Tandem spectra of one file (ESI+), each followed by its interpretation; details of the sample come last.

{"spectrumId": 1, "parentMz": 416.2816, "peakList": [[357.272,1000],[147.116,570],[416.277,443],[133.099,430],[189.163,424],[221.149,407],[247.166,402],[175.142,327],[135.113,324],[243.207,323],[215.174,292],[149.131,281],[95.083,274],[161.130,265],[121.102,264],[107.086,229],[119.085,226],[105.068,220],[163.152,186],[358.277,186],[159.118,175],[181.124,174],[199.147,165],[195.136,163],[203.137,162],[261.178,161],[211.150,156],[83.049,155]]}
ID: By mass alone: 121.102 C9H13+, 119.085 C9H11+, 107.086 C8H11+. tR 374 s.

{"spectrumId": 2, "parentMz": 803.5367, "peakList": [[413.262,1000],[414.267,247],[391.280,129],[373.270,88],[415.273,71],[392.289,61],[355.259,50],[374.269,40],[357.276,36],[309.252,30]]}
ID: Tentative composition C48H76NaO8+. This scan alone may not settle the call. Much of the strong signal is not assigned to this ion. tR 353 s.

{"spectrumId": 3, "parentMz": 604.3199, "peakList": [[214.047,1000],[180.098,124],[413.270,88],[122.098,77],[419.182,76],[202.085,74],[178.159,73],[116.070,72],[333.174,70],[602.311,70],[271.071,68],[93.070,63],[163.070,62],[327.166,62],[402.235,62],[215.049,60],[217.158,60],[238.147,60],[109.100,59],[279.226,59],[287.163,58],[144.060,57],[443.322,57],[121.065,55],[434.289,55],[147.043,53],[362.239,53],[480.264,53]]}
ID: By mass alone: 121.065 C8H9O+, 116.070 C5H10NO2+, 93.070 C7H9+. tR 356 s.

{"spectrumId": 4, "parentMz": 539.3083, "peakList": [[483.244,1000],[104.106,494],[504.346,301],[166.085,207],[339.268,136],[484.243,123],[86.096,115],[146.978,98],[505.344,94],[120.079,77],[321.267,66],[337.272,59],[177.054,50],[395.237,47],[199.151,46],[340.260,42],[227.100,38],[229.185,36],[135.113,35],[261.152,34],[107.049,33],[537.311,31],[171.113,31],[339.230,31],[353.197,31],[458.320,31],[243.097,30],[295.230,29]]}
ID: Losses from the precursor: C4H8 to 483.244. By mass alone: 104.106 C5H14NO+, 86.096 C5H12N+. Often a marker: 104.106 (choline); isomers are possible. tR 390 s.

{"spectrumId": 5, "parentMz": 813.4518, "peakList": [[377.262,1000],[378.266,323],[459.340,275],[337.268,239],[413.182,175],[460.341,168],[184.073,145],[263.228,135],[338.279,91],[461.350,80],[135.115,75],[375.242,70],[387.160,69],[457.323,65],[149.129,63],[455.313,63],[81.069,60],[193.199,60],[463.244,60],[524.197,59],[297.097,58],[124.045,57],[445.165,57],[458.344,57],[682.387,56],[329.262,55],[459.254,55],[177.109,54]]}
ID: No annotation. tR 464 s.

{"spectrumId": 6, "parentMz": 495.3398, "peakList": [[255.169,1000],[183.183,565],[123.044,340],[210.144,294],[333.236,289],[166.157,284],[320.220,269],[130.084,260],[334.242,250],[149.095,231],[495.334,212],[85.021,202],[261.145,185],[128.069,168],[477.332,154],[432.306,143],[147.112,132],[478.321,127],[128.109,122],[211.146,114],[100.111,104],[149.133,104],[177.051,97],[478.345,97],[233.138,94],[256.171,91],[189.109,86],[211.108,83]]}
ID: By mass alone: 149.133 C11H17+, 147.112 C6H15N2O2+, 123.044 C7H7O2+. tR 342 s.

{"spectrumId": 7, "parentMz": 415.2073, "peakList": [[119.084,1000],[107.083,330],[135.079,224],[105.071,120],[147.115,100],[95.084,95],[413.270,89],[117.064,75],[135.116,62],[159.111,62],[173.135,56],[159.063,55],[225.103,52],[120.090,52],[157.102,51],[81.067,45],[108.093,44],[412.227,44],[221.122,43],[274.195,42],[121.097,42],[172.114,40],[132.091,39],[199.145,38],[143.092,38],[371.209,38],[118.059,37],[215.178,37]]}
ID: Peaks explained: 159.063 C5H12NaO4+, 135.116 C10H15+. Ion C22H32NaO6+, likely [M+Na]+ of C22H32O6; structure open. tR 358 s.

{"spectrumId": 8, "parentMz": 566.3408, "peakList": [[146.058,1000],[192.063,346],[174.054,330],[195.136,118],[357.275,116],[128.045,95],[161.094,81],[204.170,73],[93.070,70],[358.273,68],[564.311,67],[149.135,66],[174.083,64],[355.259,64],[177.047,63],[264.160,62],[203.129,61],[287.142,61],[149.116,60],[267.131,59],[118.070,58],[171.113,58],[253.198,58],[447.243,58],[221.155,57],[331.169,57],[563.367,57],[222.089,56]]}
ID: By mass alone: 149.116 C7H17O3+, 93.070 C7H9+. tR 377 s.

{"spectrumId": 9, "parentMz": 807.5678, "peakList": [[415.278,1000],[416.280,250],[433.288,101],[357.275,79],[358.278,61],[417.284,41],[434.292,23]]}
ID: Tentative composition C48H80NaO8+. This scan alone may not settle the call. Much of the strong signal is not assigned to this ion. tR 371 s.

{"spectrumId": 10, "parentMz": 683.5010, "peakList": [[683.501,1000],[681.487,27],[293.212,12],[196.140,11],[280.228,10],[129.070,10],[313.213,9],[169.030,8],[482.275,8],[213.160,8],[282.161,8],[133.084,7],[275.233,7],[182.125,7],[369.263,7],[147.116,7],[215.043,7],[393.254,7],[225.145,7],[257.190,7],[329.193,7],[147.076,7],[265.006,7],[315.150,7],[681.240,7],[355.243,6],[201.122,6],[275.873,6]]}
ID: By mass alone: 147.116 C11H15+, 147.076 C5H11N2O3+, 129.070 C10H9+. tR 406 s.

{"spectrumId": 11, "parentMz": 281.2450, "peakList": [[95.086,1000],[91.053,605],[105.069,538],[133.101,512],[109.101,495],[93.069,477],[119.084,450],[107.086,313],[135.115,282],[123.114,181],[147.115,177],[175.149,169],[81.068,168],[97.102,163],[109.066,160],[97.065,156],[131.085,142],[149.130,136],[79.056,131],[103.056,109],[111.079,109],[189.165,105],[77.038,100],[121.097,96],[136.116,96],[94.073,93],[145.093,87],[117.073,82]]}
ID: A weak lead: FA 18:2, C18H32O2, [M+H]+. tR 498 s.

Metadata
Sample origin: Mus musculus
Acquired on: maXis
Preparation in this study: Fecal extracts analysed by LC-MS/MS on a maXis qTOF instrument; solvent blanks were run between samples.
Material: feces
Time: before antibiotics
Method: maXis qTOF, LC-MS/MS
Treatment: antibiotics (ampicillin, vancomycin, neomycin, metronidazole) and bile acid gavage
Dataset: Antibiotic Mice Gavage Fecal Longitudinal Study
